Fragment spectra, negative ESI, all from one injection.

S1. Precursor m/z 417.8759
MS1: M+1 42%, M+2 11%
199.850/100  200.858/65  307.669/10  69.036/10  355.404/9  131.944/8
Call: Likely inorganic or metal-containing ion. Confidence 0.80. Retention time: 0.5 min. CE 21.5.

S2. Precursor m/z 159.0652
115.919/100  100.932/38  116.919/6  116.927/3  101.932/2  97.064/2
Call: Likely inorganic or metal-containing ion. Confidence 0.80. The spectrum may be mixed. Retention time: 0.5 min. CE 21.5.

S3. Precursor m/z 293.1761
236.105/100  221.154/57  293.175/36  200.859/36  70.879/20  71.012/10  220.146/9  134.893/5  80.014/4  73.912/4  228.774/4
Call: Ion formula C17H25O4-; adduct and structure open. This scan alone may not settle the call. Confidence 0.93. The spectrum may be mixed. Retention time: 0.5 min. CE 21.5.
Annotated peaks: 221.154 C14H21O2- (loss of C3H4O2) | 236.105 C13H16O4-• | 293.175 precursor

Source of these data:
Source: Solanum lycopersicum
Mass spectrometer: Thermo Q Exactive Plus Orbitrap
Strain: Moneymaker
Treatment: hypoxia (48 h waterlogging)
Method: C30 reversed phase, negative mode
Extract: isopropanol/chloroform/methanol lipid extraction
Material: roots
Project: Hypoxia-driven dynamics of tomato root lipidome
